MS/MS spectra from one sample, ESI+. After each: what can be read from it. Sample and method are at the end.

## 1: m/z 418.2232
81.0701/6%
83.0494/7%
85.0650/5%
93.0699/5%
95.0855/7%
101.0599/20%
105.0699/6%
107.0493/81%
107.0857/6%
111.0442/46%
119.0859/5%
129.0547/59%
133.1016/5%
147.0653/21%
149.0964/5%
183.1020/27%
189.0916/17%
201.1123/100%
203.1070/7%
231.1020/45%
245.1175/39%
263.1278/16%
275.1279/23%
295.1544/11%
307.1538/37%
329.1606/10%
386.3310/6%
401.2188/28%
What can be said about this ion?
Best ion formula, uncertain: C23H32NO6+. Estimated probability 0.85. It comes off at 9.6 min.
Peak formulas, by exact mass: 81.0701 C6H9+; 83.0494 C5H7O+; 85.0650 C5H9O+; 93.0699 C7H9+; 95.0855 C7H11+; 101.0599 C5H9O2+; 105.0699 C8H9+; 107.0493 C7H7O+; 107.0857 C8H11+; 111.0442 C6H7O2+; 119.0859 C9H11+; 129.0547 C6H9O3+; 133.1016 C10H13+; 147.0653 C6H11O4+; 149.0964 C10H13O+; 183.1020 C10H15O3+; 189.0916 C12H13O2+; 201.1123 C10H17O4+; 203.1070 C13H15O2+; 231.1020 C14H15O3+ loss of C9H17NO3; 245.1175 C15H17O3+ loss of C8H15NO3; 263.1278 C15H19O4+ loss of C8H13NO2; 275.1279 C16H19O4+ loss of C7H13NO2; 295.1544 C16H23O5+ loss of C7H9NO; 307.1538 C17H23O5+ loss of C6H9NO; 401.2188 C23H31NO5+•

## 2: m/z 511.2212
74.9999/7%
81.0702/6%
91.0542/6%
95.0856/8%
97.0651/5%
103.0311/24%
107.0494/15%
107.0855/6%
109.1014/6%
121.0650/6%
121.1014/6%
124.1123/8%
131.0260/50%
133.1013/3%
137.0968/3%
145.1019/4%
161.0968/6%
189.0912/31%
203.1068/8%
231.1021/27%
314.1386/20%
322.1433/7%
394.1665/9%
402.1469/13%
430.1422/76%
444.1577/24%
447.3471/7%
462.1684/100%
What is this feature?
By mass alone: 124.1123 C8H14N+, 121.1014 C9H13+, 121.0650 C8H9O+, 109.1014 C8H13+, 107.0855 C8H11+, 107.0494 C7H7O+, 97.0651 C6H9O+, 95.0856 C7H11+, 91.0542 C7H7+, 81.0702 C6H9+. Formula: undetermined. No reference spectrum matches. It comes off at 9.7 min.

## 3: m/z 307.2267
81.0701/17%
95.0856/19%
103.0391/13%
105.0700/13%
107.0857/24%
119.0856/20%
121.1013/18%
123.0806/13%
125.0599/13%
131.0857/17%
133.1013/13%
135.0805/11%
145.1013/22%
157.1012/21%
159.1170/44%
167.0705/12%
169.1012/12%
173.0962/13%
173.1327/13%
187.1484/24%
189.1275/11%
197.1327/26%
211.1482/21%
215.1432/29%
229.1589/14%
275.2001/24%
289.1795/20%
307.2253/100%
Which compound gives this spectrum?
Losses from the precursor: CH4O to 275.2001. By mass alone: 173.1327 C13H17+, 159.1170 C12H15+, 145.1013 C11H13+, 135.0805 C9H11O+, 133.1013 C10H13+, 131.0857 C10H11+, 125.0599 C7H9O2+, 123.0806 C8H11O+, 121.1013 C9H13+, 119.0856 C9H11+, 107.0857 C8H11+, 105.0700 C8H9+, 103.0391 C4H7O3+, 95.0856 C7H11+, 81.0701 C6H9+. Formula candidates: C19H31O3+ (79% of fragment height). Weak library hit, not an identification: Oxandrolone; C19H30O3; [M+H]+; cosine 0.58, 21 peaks. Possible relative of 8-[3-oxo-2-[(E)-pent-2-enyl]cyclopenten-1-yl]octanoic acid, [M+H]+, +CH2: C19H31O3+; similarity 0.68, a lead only. It comes off at 9.7 min.

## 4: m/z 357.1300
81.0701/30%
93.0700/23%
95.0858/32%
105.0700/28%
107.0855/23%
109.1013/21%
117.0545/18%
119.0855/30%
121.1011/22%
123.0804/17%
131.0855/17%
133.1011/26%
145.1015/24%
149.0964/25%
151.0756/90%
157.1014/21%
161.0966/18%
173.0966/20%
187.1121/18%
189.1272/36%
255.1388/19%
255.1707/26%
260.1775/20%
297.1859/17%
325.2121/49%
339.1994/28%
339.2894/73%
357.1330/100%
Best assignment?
Best ion formula, uncertain: C15H26KO7+. This ion alone may not settle the call. Estimated probability 0.68. It comes off at 9.7 min.
Peak formulas, by exact mass: 81.0701 C6H9+; 93.0700 C7H9+; 95.0858 C7H11+; 105.0700 C8H9+; 107.0855 C8H11+; 109.1013 C8H13+; 117.0545 C5H9O3+; 119.0855 C9H11+; 121.1011 C9H13+; 123.0804 C8H11O+; 131.0855 C10H11+; 133.1011 C10H13+; 145.1015 C11H13+; 149.0964 C10H13O+; 151.0756 C9H11O2+; 157.1014 C12H13+; 161.0966 C11H13O+ loss of C4H13KO6; 173.0966 C12H13O+ loss of C3H13KO6; 187.1121 C13H15O+ loss of C2H11KO6; 189.1272 C13H17O+ loss of C2H9KO6; 357.1330 C15H26KO7+ precursor

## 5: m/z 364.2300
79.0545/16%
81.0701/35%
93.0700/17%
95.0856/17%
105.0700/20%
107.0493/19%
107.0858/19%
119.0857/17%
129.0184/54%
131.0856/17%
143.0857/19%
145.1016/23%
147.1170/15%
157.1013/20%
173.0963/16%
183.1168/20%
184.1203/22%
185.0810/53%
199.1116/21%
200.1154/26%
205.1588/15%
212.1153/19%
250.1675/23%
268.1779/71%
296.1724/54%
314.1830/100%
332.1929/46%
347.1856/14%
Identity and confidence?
By mass alone: 157.1013 C12H13+, 147.1170 C11H15+, 145.1016 C11H13+, 143.0857 C11H11+, 131.0856 C10H11+, 129.0184 C5H5O4+, 119.0857 C9H11+, 107.0858 C8H11+, 107.0493 C7H7O+, 105.0700 C8H9+, 95.0856 C7H11+, 93.0700 C7H9+, 81.0701 C6H9+, 79.0545 C6H7+. Formula: undetermined. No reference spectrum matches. It comes off at 9.8 min.

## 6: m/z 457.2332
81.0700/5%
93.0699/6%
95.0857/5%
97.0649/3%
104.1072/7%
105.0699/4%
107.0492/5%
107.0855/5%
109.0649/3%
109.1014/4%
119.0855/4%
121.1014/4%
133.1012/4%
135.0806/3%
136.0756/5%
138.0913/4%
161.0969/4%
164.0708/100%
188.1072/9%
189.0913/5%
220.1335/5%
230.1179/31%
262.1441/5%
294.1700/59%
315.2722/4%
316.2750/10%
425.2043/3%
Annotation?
Best ion formula, uncertain: C25H33N2O6+. Estimated probability 0.85. It comes off at 9.8 min.
Chance of each structure for C25H32N2O6 [M+H]+: Vindoline, CCC12C=CCN3CCC4(c5ccc(OC)cc5N(C)C4C(O)(C(=O)OC)C1OC(C)=O)C32 0.24; COC1=C2CC(C)=CCCCCCC(OC(N)=O)CC=CC=C(C)C(=O)NC(=CC1=O)C2=O 0.03; other 0.73
Peak formulas, by exact mass: 81.0700 C6H9+; 93.0699 C7H9+; 95.0857 C7H11+; 104.1072 C5H14NO+; 105.0699 C8H9+; 107.0492 C7H7O+; 107.0855 C8H11+; 109.1014 C8H13+; 119.0855 C9H11+; 136.0756 C8H10NO+; 138.0913 C8H12NO+; 161.0969 C11H13O+; 164.0708 C9H10NO2+; 188.1072 C12H14NO+; 189.0913 C12H13O2+; 220.1335 C13H18NO2+; 230.1179 C14H16NO2+; 262.1441 C15H20NO3+ loss of C10H13NO3; 294.1700 C16H24NO4+ loss of C9H9NO2

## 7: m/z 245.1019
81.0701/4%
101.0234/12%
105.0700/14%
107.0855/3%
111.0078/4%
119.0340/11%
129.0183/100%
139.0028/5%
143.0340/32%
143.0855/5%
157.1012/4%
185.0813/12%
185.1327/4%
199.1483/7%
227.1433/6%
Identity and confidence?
Best ion formula, uncertain: C11H17O6+. Estimated probability 0.84. It comes off at 9.8 min.
Peak formulas, by exact mass: 101.0234 C4H5O3+ loss of C7H12O3; 105.0700 C8H9+ loss of C3H8O6; 119.0340 C4H7O4+ loss of C7H10O2; 129.0183 C5H5O4+ loss of C6H12O2; 143.0340 C6H7O4+ loss of C5H10O2; 185.0813 C9H13O4+ loss of C2H4O2

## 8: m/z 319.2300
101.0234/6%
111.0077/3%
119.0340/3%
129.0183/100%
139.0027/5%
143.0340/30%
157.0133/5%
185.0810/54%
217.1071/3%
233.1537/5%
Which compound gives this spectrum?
By mass alone: 101.0234 C4H5O3+. Formula: undetermined. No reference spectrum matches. It comes off at 9.9 min.

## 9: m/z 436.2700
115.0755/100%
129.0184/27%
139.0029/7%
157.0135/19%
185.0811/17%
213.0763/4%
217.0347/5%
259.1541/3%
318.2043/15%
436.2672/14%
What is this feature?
Formula candidates: C24H38NO6+ (90% of fragment height). Under C24H38NO6+: peaks explained: 185.0811 C9H13O4+, 157.0135 C6H5O5+, 129.0184 C5H5O4+, 115.0755 C6H11O2+. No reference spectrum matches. It comes off at 10.0 min.

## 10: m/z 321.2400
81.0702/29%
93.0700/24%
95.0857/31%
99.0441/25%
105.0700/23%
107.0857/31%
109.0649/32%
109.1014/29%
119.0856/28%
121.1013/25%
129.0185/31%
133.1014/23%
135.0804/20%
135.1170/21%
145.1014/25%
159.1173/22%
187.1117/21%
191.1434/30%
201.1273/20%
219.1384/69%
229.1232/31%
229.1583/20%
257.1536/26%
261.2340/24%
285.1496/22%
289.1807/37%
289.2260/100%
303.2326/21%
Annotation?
By mass alone: 121.1013 C9H13+, 119.0856 C9H11+, 109.1014 C8H13+, 109.0649 C7H9O+, 107.0857 C8H11+, 105.0700 C8H9+, 99.0441 C5H7O2+, 95.0857 C7H11+, 93.0700 C7H9+, 81.0702 C6H9+. Formula: undetermined. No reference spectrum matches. It comes off at 10.0 min.

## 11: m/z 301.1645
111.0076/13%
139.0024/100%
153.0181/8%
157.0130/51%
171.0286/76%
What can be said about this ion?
Likely formula C15H24O6 ([M+H]+, ion C15H25O6+). Estimated probability 0.85. It comes off at 10.1 min.
Chance of each structure for C15H24O6 [M+H]+: CCCCOC(=O)C=C(CC(=O)OCCCC)C(=O)OC (in silico) 0.10; CCCCOC(=O)CC(=CC(=O)OC)C(=O)OCCCC (in silico) 0.06; other 0.84
Peak formulas, by exact mass: 111.0076 C5H3O3+ loss of C10H22O3; 153.0181 C7H5O4+ loss of C8H20O2; 157.0130 C6H5O5+ loss of C9H20O; 171.0286 C7H7O5+ loss of C8H18O

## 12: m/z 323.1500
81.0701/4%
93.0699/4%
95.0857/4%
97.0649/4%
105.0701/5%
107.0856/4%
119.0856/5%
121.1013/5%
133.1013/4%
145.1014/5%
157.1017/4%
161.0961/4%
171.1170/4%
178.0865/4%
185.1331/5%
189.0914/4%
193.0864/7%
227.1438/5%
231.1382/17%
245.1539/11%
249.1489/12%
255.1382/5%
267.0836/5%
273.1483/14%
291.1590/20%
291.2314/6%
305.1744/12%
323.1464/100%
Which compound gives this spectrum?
Losses from the precursor: C2H2O3 to 249.1489, C6H10O5 to 161.0961. By mass alone: 171.1170 C13H15+, 157.1017 C12H13+, 145.1014 C11H13+, 133.1013 C10H13+, 121.1013 C9H13+, 119.0856 C9H11+, 107.0856 C8H11+, 105.0701 C8H9+, 97.0649 C6H9O+, 95.0857 C7H11+, 93.0699 C7H9+, 81.0701 C6H9+. Formula candidates: C17H23O6+ (85% of fragment height). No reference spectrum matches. It comes off at 10.1 min.

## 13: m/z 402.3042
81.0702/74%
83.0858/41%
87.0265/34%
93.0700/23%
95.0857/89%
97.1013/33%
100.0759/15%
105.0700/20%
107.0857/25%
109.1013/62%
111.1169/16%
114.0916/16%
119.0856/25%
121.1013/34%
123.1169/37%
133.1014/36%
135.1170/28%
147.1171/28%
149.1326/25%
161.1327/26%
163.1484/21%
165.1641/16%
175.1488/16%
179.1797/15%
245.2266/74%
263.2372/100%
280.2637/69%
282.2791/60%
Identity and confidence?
Formula candidates: C22H44NO3S+ (93% of fragment height). The first would be C22H43NO3S as [M+H]+. Under C22H44NO3S+: assigned ions: 282.2791 C18H36NO+, 280.2637 C18H34NO+, 263.2372 C18H31O+, 179.1797 C13H23+, 175.1488 C13H19+, 165.1641 C12H21+, 163.1484 C12H19+, 161.1327 C12H17+, 149.1326 C11H17+, 147.1171 C11H15+, 135.1170 C10H15+, 133.1014 C10H13+, 123.1169 C9H15+, 121.1013 C9H13+, 119.0856 C9H11+, 114.0916 C6H12NO+, 111.1169 C8H15+, 109.1013 C8H13+, 107.0857 C8H11+, 105.0700 C8H9+, 100.0759 C5H10NO+, 97.1013 C7H13+, 95.0857 C7H11+, 93.0700 C7H9+, 87.0265 C4H7S+, 83.0858 C6H11+, 81.0702 C6H9+. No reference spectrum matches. It comes off at 10.1 min.

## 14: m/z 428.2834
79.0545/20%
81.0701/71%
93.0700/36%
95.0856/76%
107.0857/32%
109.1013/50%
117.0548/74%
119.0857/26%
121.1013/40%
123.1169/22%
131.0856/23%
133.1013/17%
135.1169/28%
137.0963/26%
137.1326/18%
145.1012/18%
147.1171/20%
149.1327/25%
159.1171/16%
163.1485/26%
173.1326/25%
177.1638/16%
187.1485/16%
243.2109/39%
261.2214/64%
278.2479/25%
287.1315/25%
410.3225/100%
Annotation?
By mass alone: 173.1326 C13H17+, 163.1485 C12H19+, 159.1171 C12H15+, 149.1327 C11H17+, 147.1171 C11H15+, 145.1012 C11H13+, 137.1326 C10H17+, 137.0963 C9H13O+, 135.1169 C10H15+, 133.1013 C10H13+, 131.0856 C10H11+, 123.1169 C9H15+, 121.1013 C9H13+, 119.0857 C9H11+, 117.0548 C5H9O3+, 109.1013 C8H13+, 107.0857 C8H11+, 95.0856 C7H11+, 93.0700 C7H9+, 81.0701 C6H9+, 79.0545 C6H7+. Formula: undetermined. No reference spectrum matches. It comes off at 10.3 min.

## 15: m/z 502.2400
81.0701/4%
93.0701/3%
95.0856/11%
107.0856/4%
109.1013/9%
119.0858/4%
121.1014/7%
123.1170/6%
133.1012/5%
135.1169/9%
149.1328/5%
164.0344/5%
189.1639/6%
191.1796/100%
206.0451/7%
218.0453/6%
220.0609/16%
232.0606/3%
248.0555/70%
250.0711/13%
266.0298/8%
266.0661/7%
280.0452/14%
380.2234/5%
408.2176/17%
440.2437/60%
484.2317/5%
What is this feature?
By mass alone: 135.1169 C10H15+, 123.1170 C9H15+, 121.1014 C9H13+, 109.1013 C8H13+, 95.0856 C7H11+. Formula: undetermined. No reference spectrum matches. It comes off at 10.3 min.

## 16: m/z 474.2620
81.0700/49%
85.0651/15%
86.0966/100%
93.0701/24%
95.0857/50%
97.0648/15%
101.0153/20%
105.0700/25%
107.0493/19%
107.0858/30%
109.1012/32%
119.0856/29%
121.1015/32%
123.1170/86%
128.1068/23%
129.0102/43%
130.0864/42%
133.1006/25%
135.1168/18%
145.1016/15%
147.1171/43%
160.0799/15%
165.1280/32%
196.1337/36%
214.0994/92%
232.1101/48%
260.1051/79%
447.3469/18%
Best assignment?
Formula candidates: C23H41NO7P+ (96% of fragment height). The first would be C23H40NO7P as [M+H]+. Under C23H41NO7P+: peaks explained: 260.1051 C11H19NO4P+, 232.1101 C10H19NO3P+, 196.1337 C11H18NO2+, 165.1280 C11H17O+, 147.1171 C11H15+, 145.1016 C11H13+, 135.1168 C10H15+, 133.1006 C10H13+, 130.0864 C6H12NO2+, 128.1068 C7H14NO+, 123.1170 C9H15+, 121.1015 C9H13+, 119.0856 C9H11+, 109.1012 C8H13+, 107.0858 C8H11+, 107.0493 C7H7O+, 105.0700 C8H9+, 97.0648 C6H9O+, 95.0857 C7H11+, 93.0701 C7H9+, 86.0966 C5H12N+, 85.0651 C5H9O+, 81.0700 C6H9+. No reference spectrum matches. It comes off at 10.5 min.

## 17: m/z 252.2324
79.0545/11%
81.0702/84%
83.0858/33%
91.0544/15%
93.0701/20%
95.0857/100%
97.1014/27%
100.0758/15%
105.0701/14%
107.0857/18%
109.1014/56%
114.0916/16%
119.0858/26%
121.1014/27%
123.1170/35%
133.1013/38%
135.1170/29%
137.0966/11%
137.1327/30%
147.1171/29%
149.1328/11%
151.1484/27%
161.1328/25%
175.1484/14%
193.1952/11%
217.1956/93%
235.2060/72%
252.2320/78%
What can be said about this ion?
Likely formula C16H29NO ([M+H]+, ion C16H30NO+). Estimated probability 0.81. It comes off at 10.6 min.
Peak formulas, by exact mass: 79.0545 C6H7+ loss of C10H23NO; 81.0702 C6H9+ loss of C10H21NO; 83.0858 C6H11+ loss of C10H19NO; 91.0544 C7H7+ loss of C9H23NO; 93.0701 C7H9+ loss of C9H21NO; 95.0857 C7H11+ loss of C9H19NO; 97.1014 C7H13+ loss of C9H17NO; 100.0758 C5H10NO+ loss of C11H20; 105.0701 C8H9+ loss of C8H21NO; 107.0857 C8H11+ loss of C8H19NO; 109.1014 C8H13+ loss of C8H17NO; 114.0916 C6H12NO+ loss of C10H18; 119.0858 C9H11+ loss of C7H19NO; 121.1014 C9H13+ loss of C7H17NO; 123.1170 C9H15+ loss of C7H15NO; 133.1013 C10H13+ loss of C6H17NO; 135.1170 C10H15+ loss of C6H15NO; 137.0966 C9H13O+ loss of C7H17N; 137.1327 C10H17+ loss of C6H13NO; 149.1328 C11H17+ loss of C5H13NO; 151.1484 C11H19+ loss of C5H11NO; 175.1484 C13H19+ loss of C3H11NO; 193.1952 C14H25+ loss of C2H5NO; 217.1956 C16H25+ loss of H2O + NH3; 235.2060 C16H27O+ loss of NH3; 252.2320 C16H30NO+ precursor

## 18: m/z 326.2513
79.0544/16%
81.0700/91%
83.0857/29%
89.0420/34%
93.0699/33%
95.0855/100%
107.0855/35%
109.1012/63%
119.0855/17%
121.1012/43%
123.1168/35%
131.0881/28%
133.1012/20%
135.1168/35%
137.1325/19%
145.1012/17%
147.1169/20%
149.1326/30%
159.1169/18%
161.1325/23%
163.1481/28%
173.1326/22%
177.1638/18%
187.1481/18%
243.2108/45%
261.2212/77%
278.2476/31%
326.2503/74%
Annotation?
Best ion formula, uncertain: C19H36NOS+. This ion alone may not settle the call. Estimated probability 0.79. It comes off at 10.7 min.
Peak formulas, by exact mass: 79.0544 C6H7+; 81.0700 C6H9+; 83.0857 C6H11+; 89.0420 C4H9S+; 93.0699 C7H9+; 95.0855 C7H11+; 107.0855 C8H11+; 109.1012 C8H13+; 119.0855 C9H11+; 121.1012 C9H13+; 123.1168 C9H15+; 133.1012 C10H13+ loss of C9H23NOS; 135.1168 C10H15+ loss of C9H21NOS; 137.1325 C10H17+ loss of C9H19NOS; 145.1012 C11H13+ loss of C8H23NOS; 147.1169 C11H15+ loss of C8H21NOS; 149.1326 C11H17+ loss of C8H19NOS; 159.1169 C12H15+ loss of C7H21NOS; 161.1325 C12H17+ loss of C7H19NOS; 163.1481 C12H19+ loss of C7H17NOS; 173.1326 C13H17+ loss of C6H19NOS; 177.1638 C13H21+ loss of C6H15NOS; 243.2108 C18H27+ loss of CH9NOS; 261.2212 C18H29O+ loss of CH7NS; 278.2476 C18H32NO+ loss of CH4S; 326.2503 C19H36NOS+ precursor

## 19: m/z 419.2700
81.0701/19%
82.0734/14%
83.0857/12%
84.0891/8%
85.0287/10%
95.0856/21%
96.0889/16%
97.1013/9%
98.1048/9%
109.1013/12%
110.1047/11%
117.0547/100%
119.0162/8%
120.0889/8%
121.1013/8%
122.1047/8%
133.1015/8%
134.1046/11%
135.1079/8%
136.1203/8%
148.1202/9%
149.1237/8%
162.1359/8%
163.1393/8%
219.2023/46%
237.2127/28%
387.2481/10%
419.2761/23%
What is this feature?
By mass alone: 133.1015 C10H13+, 121.1013 C9H13+, 117.0547 C5H9O3+, 109.1013 C8H13+, 97.1013 C7H13+, 95.0856 C7H11+, 85.0287 C4H5O2+, 83.0857 C6H11+, 81.0701 C6H9+. Formula: undetermined. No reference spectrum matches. It comes off at 10.9 min.

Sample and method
Source given for the study: environmental samples
Instrument: Q Exactive
Study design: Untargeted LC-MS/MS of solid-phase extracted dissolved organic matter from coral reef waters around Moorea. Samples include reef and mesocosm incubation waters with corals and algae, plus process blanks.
Setting: coral reef, Moorea
Extract: solid-phase extraction (PPL)
Material: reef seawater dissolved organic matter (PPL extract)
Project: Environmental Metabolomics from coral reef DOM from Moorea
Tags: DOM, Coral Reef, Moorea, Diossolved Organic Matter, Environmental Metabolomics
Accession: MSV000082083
